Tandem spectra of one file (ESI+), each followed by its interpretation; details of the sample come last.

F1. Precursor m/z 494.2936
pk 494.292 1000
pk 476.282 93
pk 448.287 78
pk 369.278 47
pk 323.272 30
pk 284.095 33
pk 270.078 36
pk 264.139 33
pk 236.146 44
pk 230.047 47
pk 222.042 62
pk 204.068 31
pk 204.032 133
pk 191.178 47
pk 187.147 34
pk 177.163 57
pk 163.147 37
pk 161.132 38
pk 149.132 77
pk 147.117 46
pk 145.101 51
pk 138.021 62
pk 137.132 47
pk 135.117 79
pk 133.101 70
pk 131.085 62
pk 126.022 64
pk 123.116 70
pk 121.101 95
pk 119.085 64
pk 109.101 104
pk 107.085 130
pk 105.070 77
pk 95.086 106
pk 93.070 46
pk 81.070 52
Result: Precursor loses H2O to 476.282, CH2O2 to 448.287. Assigned ions: 204.032 C7H10NO4S+, 107.085 C8H11+. Best ion formula, uncertain: C27H44NO5S+. It comes off at 12.2 min.

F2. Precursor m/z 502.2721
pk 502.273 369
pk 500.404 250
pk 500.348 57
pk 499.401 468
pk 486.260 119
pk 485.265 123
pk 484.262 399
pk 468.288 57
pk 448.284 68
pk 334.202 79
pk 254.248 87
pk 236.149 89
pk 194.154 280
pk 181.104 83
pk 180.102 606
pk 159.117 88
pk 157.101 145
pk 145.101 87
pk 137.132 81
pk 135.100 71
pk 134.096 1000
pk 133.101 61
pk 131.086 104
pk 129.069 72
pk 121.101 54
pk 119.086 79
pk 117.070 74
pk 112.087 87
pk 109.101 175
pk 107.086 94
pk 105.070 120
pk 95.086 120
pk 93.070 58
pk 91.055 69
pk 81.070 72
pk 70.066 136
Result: Precursor loses H2O to 484.262. Small ions: 157.101 C12H13+, 134.096 C9H12N+, 109.101 C8H13+, 95.086 C7H11+, 70.066 C4H8N+. It comes off at 12.5 min.

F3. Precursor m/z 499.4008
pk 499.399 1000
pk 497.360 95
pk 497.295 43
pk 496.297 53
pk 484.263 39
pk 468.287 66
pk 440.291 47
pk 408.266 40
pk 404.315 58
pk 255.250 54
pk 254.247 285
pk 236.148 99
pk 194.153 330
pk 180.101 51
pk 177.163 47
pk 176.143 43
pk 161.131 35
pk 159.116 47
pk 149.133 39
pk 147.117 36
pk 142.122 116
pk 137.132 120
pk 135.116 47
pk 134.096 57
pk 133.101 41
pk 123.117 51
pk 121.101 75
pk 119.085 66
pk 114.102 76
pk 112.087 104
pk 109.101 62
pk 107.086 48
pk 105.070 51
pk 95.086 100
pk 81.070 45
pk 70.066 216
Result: Small ions: 134.096 C9H12N+, 119.085 C9H11+, 109.101 C8H13+, 95.086 C7H11+, 70.066 C4H8N+. Commonly read as 70.066 (proline immonium), though other structures fit. It comes off at 12.4 min.

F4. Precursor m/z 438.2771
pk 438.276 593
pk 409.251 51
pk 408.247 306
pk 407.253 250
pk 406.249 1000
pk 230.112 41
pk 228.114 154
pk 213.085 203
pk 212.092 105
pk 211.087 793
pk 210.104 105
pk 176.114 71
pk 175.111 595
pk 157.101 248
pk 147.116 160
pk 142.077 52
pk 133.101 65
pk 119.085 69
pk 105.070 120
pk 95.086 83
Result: Precursor loses CH4O to 406.249. Main product ions: 406.249 C24H37ClNO2+, 211.087 C12H16ClO+, 175.111 C12H15O+, 157.101 C12H13+. Likely formula C25H40ClNO3 ([M+H]+, ion C25H41ClNO3+). Likely class: Prenol lipids. It comes off at 12.2 min.

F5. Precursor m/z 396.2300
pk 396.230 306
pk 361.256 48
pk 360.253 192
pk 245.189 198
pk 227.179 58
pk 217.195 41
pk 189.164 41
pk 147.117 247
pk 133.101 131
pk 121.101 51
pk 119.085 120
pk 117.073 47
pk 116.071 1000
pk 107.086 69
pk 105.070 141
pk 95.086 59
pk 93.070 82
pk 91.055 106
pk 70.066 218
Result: Precursor loses HCl to 360.253. Small ions: 147.117 C11H15+, 119.085 C9H11+, 116.071 C5H10NO2+, 105.070 C8H9+, 70.066 C4H8N+. Commonly read as 70.066 (proline immonium), though other structures fit. Formula candidates: C21H35NO4P+ (score 0.50, explains 87%). It comes off at 12.5 min.

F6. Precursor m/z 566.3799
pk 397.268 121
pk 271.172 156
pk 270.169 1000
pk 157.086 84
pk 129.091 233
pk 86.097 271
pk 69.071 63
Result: Small ions: 86.097 C5H12N+, 69.071 C5H9+. Commonly read as 86.097 (leucine or isoleucine immonium), though other structures fit. It comes off at 12.2 min.

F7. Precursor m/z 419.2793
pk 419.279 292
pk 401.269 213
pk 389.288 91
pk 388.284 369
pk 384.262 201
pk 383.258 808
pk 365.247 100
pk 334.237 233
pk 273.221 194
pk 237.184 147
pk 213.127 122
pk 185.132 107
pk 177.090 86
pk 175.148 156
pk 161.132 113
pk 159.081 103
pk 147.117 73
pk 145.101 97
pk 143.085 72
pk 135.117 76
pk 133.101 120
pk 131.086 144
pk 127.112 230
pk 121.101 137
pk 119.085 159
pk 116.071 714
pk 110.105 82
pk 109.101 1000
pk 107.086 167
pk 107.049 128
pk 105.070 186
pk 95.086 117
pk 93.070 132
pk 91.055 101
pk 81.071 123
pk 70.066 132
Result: Precursor loses H2O to 401.269, 2 H2O to 383.258, 3 H2O to 365.247, C6H10O4 to 273.221. Small ions: 119.085 C9H11+, 116.071 C5H10NO2+, 109.101 C8H13+, 107.086 C8H11+, 105.070 C8H9+. It comes off at 12.5 min.

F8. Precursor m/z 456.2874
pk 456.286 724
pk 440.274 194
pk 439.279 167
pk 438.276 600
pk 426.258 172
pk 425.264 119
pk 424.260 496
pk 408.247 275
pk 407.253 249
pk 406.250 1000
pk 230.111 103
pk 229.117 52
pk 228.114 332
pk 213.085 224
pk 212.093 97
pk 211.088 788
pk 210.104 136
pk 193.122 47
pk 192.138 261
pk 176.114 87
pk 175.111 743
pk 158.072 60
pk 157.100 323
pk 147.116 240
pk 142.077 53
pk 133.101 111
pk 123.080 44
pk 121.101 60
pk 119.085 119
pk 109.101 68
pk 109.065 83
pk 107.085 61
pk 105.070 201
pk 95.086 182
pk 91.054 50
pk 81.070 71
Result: Precursor loses H2O to 438.276, CH4O to 424.260. Best ion formula, uncertain: C25H43ClNO4+. It comes off at 12.2 min.

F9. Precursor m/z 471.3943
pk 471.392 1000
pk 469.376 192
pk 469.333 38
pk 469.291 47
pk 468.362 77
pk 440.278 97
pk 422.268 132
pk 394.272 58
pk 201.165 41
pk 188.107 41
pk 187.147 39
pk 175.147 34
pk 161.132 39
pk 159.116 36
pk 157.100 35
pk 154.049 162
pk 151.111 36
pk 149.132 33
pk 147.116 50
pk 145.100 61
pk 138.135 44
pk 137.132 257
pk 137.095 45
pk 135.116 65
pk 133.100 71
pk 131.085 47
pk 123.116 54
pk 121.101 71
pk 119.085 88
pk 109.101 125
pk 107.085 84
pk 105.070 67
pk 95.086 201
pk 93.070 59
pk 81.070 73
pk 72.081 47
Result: Small ions: 109.101 C8H13+, 107.085 C8H11+, 105.070 C8H9+, 95.086 C7H11+, 81.070 C6H9+. Formula candidates: C30H51N2O2+ (score 0.14, explains 74%). It comes off at 12.6 min.

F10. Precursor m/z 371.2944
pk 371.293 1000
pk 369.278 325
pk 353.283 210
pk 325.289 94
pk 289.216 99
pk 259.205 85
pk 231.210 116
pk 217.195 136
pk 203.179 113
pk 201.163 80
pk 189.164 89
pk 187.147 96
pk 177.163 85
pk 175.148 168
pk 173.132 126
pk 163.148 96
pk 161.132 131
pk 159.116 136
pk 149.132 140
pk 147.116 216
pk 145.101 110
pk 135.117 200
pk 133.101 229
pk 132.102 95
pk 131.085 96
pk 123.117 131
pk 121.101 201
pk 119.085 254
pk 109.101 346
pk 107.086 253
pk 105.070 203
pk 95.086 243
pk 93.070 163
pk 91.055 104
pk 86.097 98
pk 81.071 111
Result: Precursor loses H2O to 353.283, CH2O2 to 325.289. Small ions: 147.116 C11H15+, 119.085 C9H11+, 109.101 C8H13+, 107.086 C8H11+, 95.086 C7H11+. It comes off at 12.3 min.

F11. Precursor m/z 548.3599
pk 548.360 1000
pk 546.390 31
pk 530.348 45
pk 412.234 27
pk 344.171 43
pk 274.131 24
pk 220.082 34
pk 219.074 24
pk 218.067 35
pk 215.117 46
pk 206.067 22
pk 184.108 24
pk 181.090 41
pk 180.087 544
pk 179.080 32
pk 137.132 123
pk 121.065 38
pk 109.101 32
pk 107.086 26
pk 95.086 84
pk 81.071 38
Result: Small ions: 109.101 C8H13+, 95.086 C7H11+, 81.071 C6H9+. Formula candidates: C31H50NO7+ (score 0.82, explains 88%). It comes off at 12.7 min.

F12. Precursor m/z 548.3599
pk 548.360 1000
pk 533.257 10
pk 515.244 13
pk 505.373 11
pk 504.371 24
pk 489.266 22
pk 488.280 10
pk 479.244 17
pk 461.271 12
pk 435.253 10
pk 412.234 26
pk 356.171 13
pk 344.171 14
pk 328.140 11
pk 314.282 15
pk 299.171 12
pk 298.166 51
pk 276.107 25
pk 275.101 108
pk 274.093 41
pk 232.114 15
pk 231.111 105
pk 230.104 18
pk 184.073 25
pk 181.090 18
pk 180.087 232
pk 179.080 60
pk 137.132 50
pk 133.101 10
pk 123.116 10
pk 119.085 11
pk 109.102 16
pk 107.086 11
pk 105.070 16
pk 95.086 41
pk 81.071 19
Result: Precursor loses CO2 to 504.371. Small ions: 109.102 C8H13+, 105.070 C8H9+, 95.086 C7H11+, 81.071 C6H9+. It comes off at 12.1 min.

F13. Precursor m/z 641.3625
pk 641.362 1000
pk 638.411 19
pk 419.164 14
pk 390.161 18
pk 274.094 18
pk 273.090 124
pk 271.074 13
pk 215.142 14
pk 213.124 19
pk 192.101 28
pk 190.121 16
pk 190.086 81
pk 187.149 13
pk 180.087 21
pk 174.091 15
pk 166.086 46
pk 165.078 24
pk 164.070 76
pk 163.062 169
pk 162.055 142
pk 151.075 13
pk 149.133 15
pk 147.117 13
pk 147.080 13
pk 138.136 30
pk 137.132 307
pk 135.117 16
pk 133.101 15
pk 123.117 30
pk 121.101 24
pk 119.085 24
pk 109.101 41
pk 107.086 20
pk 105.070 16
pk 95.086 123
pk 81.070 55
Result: Small ions: 119.085 C9H11+, 109.101 C8H13+, 107.086 C8H11+, 95.086 C7H11+, 81.070 C6H9+. It comes off at 12.6 min.

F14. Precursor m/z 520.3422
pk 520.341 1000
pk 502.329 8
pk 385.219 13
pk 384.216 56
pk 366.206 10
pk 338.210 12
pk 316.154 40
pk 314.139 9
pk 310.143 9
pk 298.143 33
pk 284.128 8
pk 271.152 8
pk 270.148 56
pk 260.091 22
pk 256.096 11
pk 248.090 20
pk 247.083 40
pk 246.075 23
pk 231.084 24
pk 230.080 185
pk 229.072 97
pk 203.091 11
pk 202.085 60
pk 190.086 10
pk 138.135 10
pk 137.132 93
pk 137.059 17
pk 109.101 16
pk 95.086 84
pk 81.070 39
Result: Small ions: 109.101 C8H13+, 95.086 C7H11+, 81.070 C6H9+. Formula candidates: C33H46NO4+ (score 0.63, explains 93%); C26H51NO7P+ (score 0.36, explains 96%). It comes off at 12.3 min.

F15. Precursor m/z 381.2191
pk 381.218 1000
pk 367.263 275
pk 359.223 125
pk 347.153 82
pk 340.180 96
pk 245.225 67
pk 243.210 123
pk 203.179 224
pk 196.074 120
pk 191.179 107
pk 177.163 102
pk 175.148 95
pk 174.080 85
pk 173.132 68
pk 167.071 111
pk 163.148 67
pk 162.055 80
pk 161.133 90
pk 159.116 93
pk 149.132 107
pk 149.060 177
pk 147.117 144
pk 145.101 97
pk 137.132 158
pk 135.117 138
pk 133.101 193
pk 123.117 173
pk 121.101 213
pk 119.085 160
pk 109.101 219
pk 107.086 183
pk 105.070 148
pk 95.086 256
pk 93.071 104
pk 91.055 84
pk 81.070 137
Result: Small ions: 119.085 C9H11+, 109.101 C8H13+, 107.086 C8H11+, 105.070 C8H9+, 95.086 C7H11+. It comes off at 12.2 min.

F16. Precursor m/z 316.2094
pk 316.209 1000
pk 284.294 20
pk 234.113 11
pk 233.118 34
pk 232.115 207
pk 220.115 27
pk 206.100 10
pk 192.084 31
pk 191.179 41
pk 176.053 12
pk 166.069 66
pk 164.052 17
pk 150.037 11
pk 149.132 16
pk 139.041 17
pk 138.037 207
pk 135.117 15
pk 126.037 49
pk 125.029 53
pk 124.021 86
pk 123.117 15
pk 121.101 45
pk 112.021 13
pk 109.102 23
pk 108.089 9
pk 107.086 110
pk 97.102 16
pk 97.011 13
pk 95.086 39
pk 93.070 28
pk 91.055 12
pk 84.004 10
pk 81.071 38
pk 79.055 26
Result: Best ion formula, uncertain: C20H30NS+. It comes off at 12.1 min.

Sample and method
Organism or sample type: Tethya (sponge)
Method: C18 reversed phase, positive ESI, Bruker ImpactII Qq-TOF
Setting: Solomon Islands
Material: frozen sponge tissue
Extract: dichloromethane-methanol (1:1)
Dataset: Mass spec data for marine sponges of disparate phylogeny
